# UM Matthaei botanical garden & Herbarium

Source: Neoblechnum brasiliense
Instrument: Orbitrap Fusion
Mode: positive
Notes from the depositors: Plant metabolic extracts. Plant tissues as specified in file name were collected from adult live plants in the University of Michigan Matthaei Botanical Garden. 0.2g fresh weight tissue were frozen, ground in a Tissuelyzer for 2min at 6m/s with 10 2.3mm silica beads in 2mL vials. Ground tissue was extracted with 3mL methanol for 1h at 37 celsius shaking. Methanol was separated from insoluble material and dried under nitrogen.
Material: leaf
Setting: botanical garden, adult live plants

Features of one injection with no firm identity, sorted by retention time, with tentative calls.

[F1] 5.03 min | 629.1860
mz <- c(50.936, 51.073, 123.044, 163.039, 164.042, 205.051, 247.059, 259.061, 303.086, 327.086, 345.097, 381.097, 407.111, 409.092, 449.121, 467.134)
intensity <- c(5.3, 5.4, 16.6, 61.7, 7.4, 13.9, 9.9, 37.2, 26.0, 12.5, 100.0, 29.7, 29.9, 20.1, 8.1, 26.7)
C31H33O14+; most likely C31H32O14 as [M+H]+. No structure assigned. Estimated probability 0.75.
Annotated peaks: m/z 123.044 C7H7O2+ | m/z 163.039 C9H7O3+ | m/z 247.059 C13H11O5+ | m/z 259.061 C14H11O5+ | m/z 303.086 C16H15O6+ | m/z 327.086 C18H15O6+ | m/z 345.097 C18H17O7+ | m/z 381.097 C21H17O7+ | m/z 407.111 C23H19O7+ | m/z 409.092 C22H17O8+ | m/z 449.121 C25H21O8+ | m/z 467.134 C25H23O9+

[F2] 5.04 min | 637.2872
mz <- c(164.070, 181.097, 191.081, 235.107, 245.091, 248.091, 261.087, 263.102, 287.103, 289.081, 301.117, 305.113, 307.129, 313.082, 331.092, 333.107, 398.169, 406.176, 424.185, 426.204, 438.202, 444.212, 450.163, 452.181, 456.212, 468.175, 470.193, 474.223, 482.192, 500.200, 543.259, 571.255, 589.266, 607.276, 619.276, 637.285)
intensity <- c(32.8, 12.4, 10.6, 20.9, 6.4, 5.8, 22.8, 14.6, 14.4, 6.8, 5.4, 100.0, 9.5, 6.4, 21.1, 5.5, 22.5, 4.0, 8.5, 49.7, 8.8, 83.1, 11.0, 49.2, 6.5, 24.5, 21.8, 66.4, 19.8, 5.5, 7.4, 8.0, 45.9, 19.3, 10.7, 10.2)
Neutral losses: H2O to 619.276, CH2O to 607.276. Ranked ion formulas (unconfirmed): C33H41N4O9+ (score 0.14, explains 100%). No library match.

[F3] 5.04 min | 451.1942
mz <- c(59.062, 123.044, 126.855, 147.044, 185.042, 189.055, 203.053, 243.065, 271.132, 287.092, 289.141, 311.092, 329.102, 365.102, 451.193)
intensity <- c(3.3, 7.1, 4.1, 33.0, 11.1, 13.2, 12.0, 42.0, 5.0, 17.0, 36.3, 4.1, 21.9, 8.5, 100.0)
C21H32NaO9+; most likely C21H32O9 as [M+Na]+. No structure assigned. Estimated probability 0.87.
Annotated peaks: m/z 123.044 C7H7O2+ | m/z 147.044 C9H7O2+ | m/z 185.042 C6H10NaO5+ | m/z 189.055 C11H9O3+ | m/z 203.053 C6H12NaO6+ | m/z 243.065 C14H11O4+ | m/z 289.141 C15H22NaO4+ | m/z 451.193 C21H32NaO9+ precursor

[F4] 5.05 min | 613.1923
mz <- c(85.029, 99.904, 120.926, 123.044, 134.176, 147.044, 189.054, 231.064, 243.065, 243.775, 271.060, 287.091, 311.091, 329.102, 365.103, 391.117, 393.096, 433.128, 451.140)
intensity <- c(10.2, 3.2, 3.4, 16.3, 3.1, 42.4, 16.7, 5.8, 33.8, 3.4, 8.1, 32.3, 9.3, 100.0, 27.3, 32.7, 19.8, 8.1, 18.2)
Neutral losses: C6H10O5 to 451.140. Ranked ion formulas (unconfirmed): C31H33O13+ (score 0.72, explains 88%). Top candidate: [M+H]+ of C31H32O13. If C31H33O13+: assigned ions: 451.140 C25H23O8+, 433.128 C25H21O7+, 393.096 C22H17O7+, 391.117 C23H19O6+, 365.103 C21H17O6+, 329.102 C18H17O6+, 311.091 C18H15O5+, 287.091 C16H15O5+, 271.060 C15H11O5+, 243.065 C14H11O4+, 189.054 C11H9O3+, 147.044 C9H7O2+, 123.044 C7H7O2+, 85.029 C4H5O2+. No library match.

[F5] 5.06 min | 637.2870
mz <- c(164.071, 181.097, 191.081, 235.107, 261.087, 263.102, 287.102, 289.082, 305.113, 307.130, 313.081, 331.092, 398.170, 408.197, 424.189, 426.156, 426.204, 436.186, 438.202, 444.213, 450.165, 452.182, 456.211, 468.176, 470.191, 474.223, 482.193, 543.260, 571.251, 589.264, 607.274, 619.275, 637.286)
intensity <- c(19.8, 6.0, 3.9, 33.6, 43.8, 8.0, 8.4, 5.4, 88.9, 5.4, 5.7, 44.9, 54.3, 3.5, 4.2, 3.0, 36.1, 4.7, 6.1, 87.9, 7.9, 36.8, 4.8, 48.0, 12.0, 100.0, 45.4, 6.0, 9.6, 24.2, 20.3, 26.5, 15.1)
Best ion formula, uncertain: C33H41N4O9+. This scan alone may not settle the call. Estimated probability 0.68.
Annotated peaks: m/z 164.071 C9H10NO2+ | m/z 181.097 C9H13N2O2+ | m/z 235.107 C12H15N2O3+ | m/z 261.087 C13H13N2O4+ | m/z 263.102 C13H15N2O4+ | m/z 287.102 C15H15N2O4+ | m/z 289.082 C14H13N2O5+ | m/z 305.113 C15H17N2O5+ | m/z 307.130 C15H19N2O5+ | m/z 313.081 C16H13N2O5+ | m/z 331.092 C16H15N2O6+ | m/z 398.170 C21H24N3O5+ | m/z 436.186 C24H26N3O5+ | m/z 438.202 C24H28N3O5+ | m/z 444.213 C23H30N3O6+ | m/z 450.165 C24H24N3O6+ | m/z 452.182 C24H26N3O6+ | m/z 468.176 C24H26N3O7+ | m/z 470.191 C24H28N3O7+ | m/z 474.223 C24H32N3O7+ | m/z 482.193 C25H28N3O7+ | m/z 589.264 C32H37N4O7+ | m/z 607.274 C32H39N4O8+ | m/z 619.275 C33H39N4O8+ | m/z 637.286 C33H41N4O9+ precursor

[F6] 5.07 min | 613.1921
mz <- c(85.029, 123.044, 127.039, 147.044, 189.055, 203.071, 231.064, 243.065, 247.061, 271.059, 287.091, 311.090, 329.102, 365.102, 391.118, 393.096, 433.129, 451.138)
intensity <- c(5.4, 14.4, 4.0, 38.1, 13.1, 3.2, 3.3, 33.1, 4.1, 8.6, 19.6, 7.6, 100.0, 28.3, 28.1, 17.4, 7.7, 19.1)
Neutral losses: C6H10O5 to 451.138. Ranked ion formulas (unconfirmed): C31H33O13+ (score 0.67, explains 93%). Top candidate: [M+H]+ of C31H32O13. If C31H33O13+: fragments: 451.138 C25H23O8+, 433.129 C25H21O7+, 393.096 C22H17O7+, 391.118 C23H19O6+, 365.102 C21H17O6+, 329.102 C18H17O6+, 311.090 C18H15O5+, 287.091 C16H15O5+, 271.059 C15H11O5+, 247.061 C13H11O5+, 243.065 C14H11O4+, 189.055 C11H9O3+, 147.044 C9H7O2+, 123.044 C7H7O2+, 85.029 C4H5O2+. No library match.

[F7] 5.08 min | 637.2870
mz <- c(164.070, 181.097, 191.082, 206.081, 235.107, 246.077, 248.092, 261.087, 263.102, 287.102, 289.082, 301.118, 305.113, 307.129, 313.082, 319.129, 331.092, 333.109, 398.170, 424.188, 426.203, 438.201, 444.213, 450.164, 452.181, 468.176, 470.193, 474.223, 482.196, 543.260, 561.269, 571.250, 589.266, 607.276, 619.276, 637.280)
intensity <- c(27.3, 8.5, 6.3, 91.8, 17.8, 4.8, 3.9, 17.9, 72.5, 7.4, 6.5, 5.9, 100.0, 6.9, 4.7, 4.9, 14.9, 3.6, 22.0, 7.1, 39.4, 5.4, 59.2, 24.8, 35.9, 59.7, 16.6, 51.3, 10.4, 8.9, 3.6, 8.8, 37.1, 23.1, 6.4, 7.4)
Best ion formula, uncertain: C33H41N4O9+. This scan alone may not settle the call. Estimated probability 0.77.
Annotated peaks: m/z 164.070 C9H10NO2+ | m/z 181.097 C9H13N2O2+ | m/z 191.082 C10H11N2O2+ | m/z 206.081 C11H12NO3+ | m/z 235.107 C12H15N2O3+ | m/z 246.077 C13H12NO4+ | m/z 261.087 C13H13N2O4+ | m/z 263.102 C13H15N2O4+ | m/z 287.102 C15H15N2O4+ | m/z 289.082 C14H13N2O5+ | m/z 301.118 C16H17N2O4+ | m/z 305.113 C15H17N2O5+ | m/z 307.129 C15H19N2O5+ | m/z 313.082 C16H13N2O5+ | m/z 319.129 C16H19N2O5+ | m/z 331.092 C16H15N2O6+ | m/z 398.170 C21H24N3O5+ | m/z 426.203 C23H28N3O5+ | m/z 438.201 C24H28N3O5+ | m/z 444.213 C23H30N3O6+ | m/z 450.164 C24H24N3O6+ | m/z 452.181 C24H26N3O6+ | m/z 468.176 C24H26N3O7+ | m/z 470.193 C24H28N3O7+ | m/z 474.223 C24H32N3O7+ | m/z 482.196 C30H28NO5+ | m/z 589.266 C32H37N4O7+ | m/z 607.276 C32H39N4O8+ | m/z 619.276 C33H39N4O8+ | m/z 637.280 C33H41N4O9+ precursor

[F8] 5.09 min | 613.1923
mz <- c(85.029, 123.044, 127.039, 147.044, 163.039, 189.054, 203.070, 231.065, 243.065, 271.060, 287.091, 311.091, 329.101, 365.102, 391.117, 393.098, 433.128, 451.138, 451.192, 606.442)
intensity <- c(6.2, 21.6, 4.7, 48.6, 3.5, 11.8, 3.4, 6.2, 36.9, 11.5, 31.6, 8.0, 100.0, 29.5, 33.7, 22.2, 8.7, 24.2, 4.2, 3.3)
Neutral losses: C6H10O5 to 451.138. Ranked ion formulas (unconfirmed): C31H33O13+ (score 0.60, explains 98%). Top candidate: [M+H]+ of C31H32O13. If C31H33O13+: fragment formulas: 451.138 C25H23O8+, 433.128 C25H21O7+, 393.098 C22H17O7+, 391.117 C23H19O6+, 365.102 C21H17O6+, 329.101 C18H17O6+, 311.091 C18H15O5+, 287.091 C16H15O5+, 271.060 C15H11O5+, 243.065 C14H11O4+, 231.065 C13H11O4+, 189.054 C11H9O3+, 147.044 C9H7O2+, 127.039 C6H7O3+, 123.044 C7H7O2+, 85.029 C4H5O2+. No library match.

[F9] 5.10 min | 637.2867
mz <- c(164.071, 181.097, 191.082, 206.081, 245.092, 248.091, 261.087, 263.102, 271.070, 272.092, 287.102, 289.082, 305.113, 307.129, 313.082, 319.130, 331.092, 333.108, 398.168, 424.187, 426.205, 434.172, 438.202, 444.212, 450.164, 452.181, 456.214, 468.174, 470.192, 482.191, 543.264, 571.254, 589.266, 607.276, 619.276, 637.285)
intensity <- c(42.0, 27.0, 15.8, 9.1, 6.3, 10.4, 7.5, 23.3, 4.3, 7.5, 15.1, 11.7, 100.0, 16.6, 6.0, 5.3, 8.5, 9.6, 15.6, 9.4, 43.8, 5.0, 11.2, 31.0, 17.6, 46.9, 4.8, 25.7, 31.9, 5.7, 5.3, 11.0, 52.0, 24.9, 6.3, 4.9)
C33H41N4O9+; most likely C33H40N4O9 as [M+H]+. No structure assigned. This scan alone may not settle the call. Estimated probability 0.75.
Annotated peaks: m/z 164.071 C9H10NO2+ | m/z 181.097 C9H13N2O2+ | m/z 191.082 C10H11N2O2+ | m/z 206.081 C11H12NO3+ | m/z 245.092 C13H13N2O3+ | m/z 248.091 C13H14NO4+ | m/z 261.087 C13H13N2O4+ | m/z 263.102 C13H15N2O4+ | m/z 271.070 C14H11N2O4+ | m/z 272.092 C15H14NO4+ | m/z 287.102 C15H15N2O4+ | m/z 289.082 C14H13N2O5+ | m/z 305.113 C15H17N2O5+ | m/z 307.129 C15H19N2O5+ | m/z 313.082 C16H13N2O5+ | m/z 319.130 C16H19N2O5+ | m/z 331.092 C16H15N2O6+ | m/z 333.108 C16H17N2O6+ | m/z 424.187 C23H26N3O5+ | m/z 426.205 C28H28NO3+ | m/z 434.172 C24H24N3O5+ | m/z 438.202 C24H28N3O5+ | m/z 444.212 C23H30N3O6+ | m/z 450.164 C21H26N2O9+• | m/z 452.181 C24H26N3O6+ | m/z 456.214 C24H30N3O6+ | m/z 468.174 C24H26N3O7+ | m/z 470.192 C24H28N3O7+ | m/z 482.191 C25H28N3O7+ | m/z 571.254 C32H35N4O6+ | m/z 589.266 C32H37N4O7+ | m/z 607.276 C32H39N4O8+ | m/z 619.276 C33H39N4O8+ | m/z 637.285 C33H41N4O9+ precursor

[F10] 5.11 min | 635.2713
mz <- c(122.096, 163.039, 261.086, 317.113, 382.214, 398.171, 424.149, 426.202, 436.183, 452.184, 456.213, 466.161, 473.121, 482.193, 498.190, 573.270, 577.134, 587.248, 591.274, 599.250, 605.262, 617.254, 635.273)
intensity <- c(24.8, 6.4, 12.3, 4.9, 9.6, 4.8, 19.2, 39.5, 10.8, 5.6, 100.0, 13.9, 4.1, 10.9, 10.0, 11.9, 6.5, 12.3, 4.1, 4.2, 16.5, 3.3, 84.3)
Best ion formula, uncertain: C33H39N4O9+. This scan alone may not settle the call. Estimated probability 0.74.
Annotated peaks: m/z 122.096 C8H12N+ | m/z 163.039 C9H7O3+ | m/z 261.086 C13H13N2O4+ | m/z 317.113 C16H17N2O5+ | m/z 382.214 C22H28N3O3+ | m/z 398.171 C21H24N3O5+ | m/z 424.149 C22H22N3O6+ | m/z 426.202 C23H28N3O5+ | m/z 436.183 C21H28N2O8+• | m/z 456.213 C24H30N3O6+ | m/z 466.161 C24H24N3O7+ | m/z 482.193 C25H28N3O7+ | m/z 498.190 C30H28NO6+ | m/z 573.270 C32H37N4O6+ | m/z 587.248 C32H35N4O7+ | m/z 599.250 C33H35N4O7+ | m/z 605.262 C32H37N4O8+ | m/z 635.273 C33H39N4O9+ precursor

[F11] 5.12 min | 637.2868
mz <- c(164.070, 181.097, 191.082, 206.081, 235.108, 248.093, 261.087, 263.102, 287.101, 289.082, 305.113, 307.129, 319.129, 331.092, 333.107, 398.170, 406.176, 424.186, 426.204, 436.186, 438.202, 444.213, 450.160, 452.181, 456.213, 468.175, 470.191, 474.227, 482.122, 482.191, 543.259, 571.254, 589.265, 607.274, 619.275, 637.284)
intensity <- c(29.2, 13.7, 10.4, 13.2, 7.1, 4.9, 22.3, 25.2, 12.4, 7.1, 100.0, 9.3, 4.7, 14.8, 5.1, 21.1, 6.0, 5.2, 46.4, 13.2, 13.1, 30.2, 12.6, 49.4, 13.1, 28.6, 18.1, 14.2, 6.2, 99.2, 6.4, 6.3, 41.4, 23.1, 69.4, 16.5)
C33H41N4O9+; most likely C33H40N4O9 as [M+H]+. No structure assigned. This scan alone may not settle the call. Estimated probability 0.75.
Annotated peaks: m/z 164.070 C9H10NO2+ | m/z 181.097 C9H13N2O2+ | m/z 191.082 C10H11N2O2+ | m/z 206.081 C11H12NO3+ | m/z 235.108 C12H15N2O3+ | m/z 248.093 C13H14NO4+ | m/z 261.087 C13H13N2O4+ | m/z 263.102 C13H15N2O4+ | m/z 287.101 C15H15N2O4+ | m/z 289.082 C14H13N2O5+ | m/z 305.113 C15H17N2O5+ | m/z 307.129 C15H19N2O5+ | m/z 319.129 C16H19N2O5+ | m/z 331.092 C16H15N2O6+ | m/z 333.107 C16H17N2O6+ | m/z 398.170 C21H24N3O5+ | m/z 406.176 C23H24N3O4+ | m/z 424.186 C23H26N3O5+ | m/z 436.186 C24H26N3O5+ | m/z 438.202 C24H28N3O5+ | m/z 444.213 C23H30N3O6+ | m/z 452.181 C24H26N3O6+ | m/z 456.213 C24H30N3O6+ | m/z 468.175 C24H26N3O7+ | m/z 470.191 C24H28N3O7+ | m/z 474.227 C29H32NO5+ | m/z 482.191 C25H28N3O7+ | m/z 571.254 C32H35N4O6+ | m/z 589.265 C32H37N4O7+ | m/z 607.274 C32H39N4O8+ | m/z 619.275 C33H39N4O8+ | m/z 637.284 C33H41N4O9+ precursor

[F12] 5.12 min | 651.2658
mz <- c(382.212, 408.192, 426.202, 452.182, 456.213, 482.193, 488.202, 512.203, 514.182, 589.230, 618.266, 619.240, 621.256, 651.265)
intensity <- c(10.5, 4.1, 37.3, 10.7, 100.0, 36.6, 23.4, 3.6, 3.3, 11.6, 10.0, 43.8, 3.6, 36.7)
Ion formula C32H43O14+; adduct and structure open. This scan alone may not settle the call. Estimated probability 0.94.
Annotated peaks: m/z 382.212 C24H30O4+• | m/z 426.202 C25H30O6+• | m/z 452.182 C26H28O7+• | m/z 456.213 C26H32O7+• | m/z 482.193 C27H30O8+• | m/z 488.202 C26H32O9+• | m/z 589.230 C30H37O12+ | m/z 619.240 C31H39O13+ | m/z 651.265 C32H43O14+ precursor

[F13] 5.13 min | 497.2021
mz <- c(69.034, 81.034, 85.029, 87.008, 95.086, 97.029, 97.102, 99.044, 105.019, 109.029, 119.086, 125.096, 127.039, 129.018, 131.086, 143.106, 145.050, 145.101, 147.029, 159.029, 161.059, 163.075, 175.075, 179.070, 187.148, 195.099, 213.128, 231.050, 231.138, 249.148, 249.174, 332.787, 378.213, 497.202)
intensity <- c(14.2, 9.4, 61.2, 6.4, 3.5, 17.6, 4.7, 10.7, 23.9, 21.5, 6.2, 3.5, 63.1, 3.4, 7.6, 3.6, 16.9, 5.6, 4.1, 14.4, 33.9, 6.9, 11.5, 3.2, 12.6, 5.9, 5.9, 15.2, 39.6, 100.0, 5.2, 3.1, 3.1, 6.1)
C24H33O11+; most likely C24H32O11 as [M+H]+. No structure assigned. Estimated probability 0.86.
Annotated peaks: m/z 69.034 C4H5O+ | m/z 81.034 C5H5O+ | m/z 85.029 C4H5O2+ | m/z 87.008 C3H3O3+ | m/z 97.029 C5H5O2+ | m/z 97.102 C7H13+ | m/z 99.044 C5H7O2+ | m/z 105.019 C3H5O4+ | m/z 109.029 C6H5O2+ | m/z 119.086 C9H11+ | m/z 127.039 C6H7O3+ | m/z 131.086 C10H11+ | m/z 145.050 C6H9O4+ | m/z 145.101 C11H13+ | m/z 147.029 C5H7O5+ | m/z 159.029 C6H7O5+ | m/z 161.059 C10H9O2+ | m/z 163.075 C10H11O2+ | m/z 175.075 C11H11O2+ | m/z 187.148 C14H19+ | m/z 213.128 C15H17O+ | m/z 231.050 C9H11O7+ | m/z 231.138 C15H19O2+ | m/z 249.148 C15H21O3+ | m/z 497.202 C24H33O11+ precursor

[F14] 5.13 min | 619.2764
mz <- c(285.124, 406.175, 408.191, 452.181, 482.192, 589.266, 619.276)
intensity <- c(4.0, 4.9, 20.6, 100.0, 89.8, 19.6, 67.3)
C33H39N4O8+; most likely C33H38N4O8 as [M+H]+. No structure assigned. Estimated probability 0.75.
Annotated peaks: m/z 285.124 C16H17N2O3+ | m/z 406.175 C23H24N3O4+ | m/z 408.191 C23H26N3O4+ | m/z 452.181 C24H26N3O6+ | m/z 482.192 C25H28N3O7+ | m/z 589.266 C32H37N4O7+ | m/z 619.276 C33H39N4O8+ precursor

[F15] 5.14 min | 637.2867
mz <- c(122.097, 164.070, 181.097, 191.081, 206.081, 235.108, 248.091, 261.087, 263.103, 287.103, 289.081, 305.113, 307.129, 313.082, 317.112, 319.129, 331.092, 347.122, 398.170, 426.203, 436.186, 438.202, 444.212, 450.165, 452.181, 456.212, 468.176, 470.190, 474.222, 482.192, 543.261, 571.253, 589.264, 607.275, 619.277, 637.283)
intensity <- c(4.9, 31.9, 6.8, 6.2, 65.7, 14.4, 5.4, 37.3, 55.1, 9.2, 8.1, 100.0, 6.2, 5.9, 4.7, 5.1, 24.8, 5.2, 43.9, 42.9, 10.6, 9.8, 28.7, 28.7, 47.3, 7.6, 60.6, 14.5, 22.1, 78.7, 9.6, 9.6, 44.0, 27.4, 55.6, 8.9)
C33H41N4O9+; most likely C33H40N4O9 as [M+H]+. No structure assigned. This scan alone may not settle the call. Estimated probability 0.75.
Annotated peaks: m/z 122.097 C8H12N+ | m/z 164.070 C9H10NO2+ | m/z 181.097 C9H13N2O2+ | m/z 191.081 C10H11N2O2+ | m/z 206.081 C11H12NO3+ | m/z 235.108 C12H15N2O3+ | m/z 248.091 C13H14NO4+ | m/z 261.087 C13H13N2O4+ | m/z 263.103 C13H15N2O4+ | m/z 287.103 C15H15N2O4+ | m/z 289.081 C14H13N2O5+ | m/z 305.113 C15H17N2O5+ | m/z 307.129 C15H19N2O5+ | m/z 313.082 C16H13N2O5+ | m/z 317.112 C16H17N2O5+ | m/z 319.129 C16H19N2O5+ | m/z 331.092 C16H15N2O6+ | m/z 347.122 C17H19N2O6+ | m/z 398.170 C21H24N3O5+ | m/z 426.203 C23H28N3O5+ | m/z 436.186 C24H26N3O5+ | m/z 438.202 C24H28N3O5+ | m/z 444.212 C23H30N3O6+ | m/z 450.165 C24H24N3O6+ | m/z 452.181 C24H26N3O6+ | m/z 456.212 C24H30N3O6+ | m/z 468.176 C24H26N3O7+ | m/z 470.190 C24H28N3O7+ | m/z 474.222 C24H32N3O7+ | m/z 482.192 C25H28N3O7+ | m/z 571.253 C32H35N4O6+ | m/z 589.264 C32H37N4O7+ | m/z 607.275 C32H39N4O8+ | m/z 619.277 C33H39N4O8+ | m/z 637.283 C33H41N4O9+ precursor

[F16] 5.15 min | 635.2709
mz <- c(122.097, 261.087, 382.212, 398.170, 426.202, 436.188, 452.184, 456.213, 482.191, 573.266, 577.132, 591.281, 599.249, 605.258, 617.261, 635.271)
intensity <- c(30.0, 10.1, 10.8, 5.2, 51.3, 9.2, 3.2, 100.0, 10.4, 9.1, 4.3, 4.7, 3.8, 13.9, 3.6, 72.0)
Best ion formula, uncertain: C33H39N4O9+. This scan alone may not settle the call. Estimated probability 0.77.
Annotated peaks: m/z 122.097 C8H12N+ | m/z 261.087 C13H13N2O4+ | m/z 382.212 C22H28N3O3+ | m/z 398.170 C21H24N3O5+ | m/z 426.202 C23H28N3O5+ | m/z 436.188 C24H26N3O5+ | m/z 456.213 C24H30N3O6+ | m/z 482.191 C25H28N3O7+ | m/z 591.281 C32H39N4O7+ | m/z 605.258 C32H37N4O8+ | m/z 635.271 C33H39N4O9+ precursor
